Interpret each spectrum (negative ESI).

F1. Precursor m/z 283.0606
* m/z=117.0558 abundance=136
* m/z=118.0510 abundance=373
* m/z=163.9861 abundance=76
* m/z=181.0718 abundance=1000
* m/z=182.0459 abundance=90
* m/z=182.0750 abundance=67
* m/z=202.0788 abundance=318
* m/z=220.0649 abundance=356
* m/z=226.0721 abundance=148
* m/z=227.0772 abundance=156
Ranked ion formulas (unconfirmed): C8H15N2O7S-, score 0.61. Under C8H15N2O7S-: fragment formulas: 182.0459 C8H8NO4-, 181.0718 C6H13O6-, 118.0510 C4H8NO3-, 117.0558 C5H9O3-. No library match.

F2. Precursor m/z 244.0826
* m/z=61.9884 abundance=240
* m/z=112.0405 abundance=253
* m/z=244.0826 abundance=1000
Mass differences fit C5H8O4 to 112.0405. Composition C10H14NO6-; not identified further.

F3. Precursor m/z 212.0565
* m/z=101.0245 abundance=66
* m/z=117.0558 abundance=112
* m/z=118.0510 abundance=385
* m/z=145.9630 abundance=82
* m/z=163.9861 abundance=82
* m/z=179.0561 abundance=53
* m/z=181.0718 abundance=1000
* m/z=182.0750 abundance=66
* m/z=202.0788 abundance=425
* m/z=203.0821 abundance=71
Tentative composition C9H10NO5-. Some main peaks are unassigned, so the spectrum may be mixed.

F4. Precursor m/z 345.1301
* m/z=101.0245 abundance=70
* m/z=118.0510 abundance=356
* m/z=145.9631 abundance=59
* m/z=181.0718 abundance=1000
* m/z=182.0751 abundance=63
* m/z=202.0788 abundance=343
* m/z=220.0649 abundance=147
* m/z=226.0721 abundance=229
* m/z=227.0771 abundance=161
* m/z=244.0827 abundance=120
Small ions: 118.0510 C4H8NO3-, 101.0245 C4H5O3-. No confident formula. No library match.

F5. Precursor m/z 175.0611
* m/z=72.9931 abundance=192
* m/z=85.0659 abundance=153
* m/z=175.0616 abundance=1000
Composition C7H11O5-; not identified further. This scan alone may not settle the call.

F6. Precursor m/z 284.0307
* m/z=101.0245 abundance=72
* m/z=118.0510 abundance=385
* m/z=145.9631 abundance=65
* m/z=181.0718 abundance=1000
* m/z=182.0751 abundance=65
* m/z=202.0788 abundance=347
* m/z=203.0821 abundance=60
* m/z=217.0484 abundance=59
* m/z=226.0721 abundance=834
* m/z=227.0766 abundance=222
Small ions: 118.0510 C4H8NO3-, 101.0245 C4H5O3-. No confident formula. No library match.

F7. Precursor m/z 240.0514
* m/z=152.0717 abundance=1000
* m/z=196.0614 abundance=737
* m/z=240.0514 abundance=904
Mass differences fit CO2 to 196.0614. Main product ions: 196.0614 C9H10NO4-, 152.0717 C8H10NO2-. C10H10NO6-; most likely C10H11NO6 as [M-H]-. No structure assigned.

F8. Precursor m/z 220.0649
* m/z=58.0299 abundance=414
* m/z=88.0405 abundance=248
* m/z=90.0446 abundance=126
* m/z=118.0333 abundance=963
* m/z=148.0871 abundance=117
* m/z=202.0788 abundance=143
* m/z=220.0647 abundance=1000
Small ions: 88.0405 C3H6NO2-, 58.0299 C2H4NO-. Ranked ion formulas (unconfirmed): C8H14NO4S-, score 0.84. Top candidate: [M-H]- of C8H15NO4S. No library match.
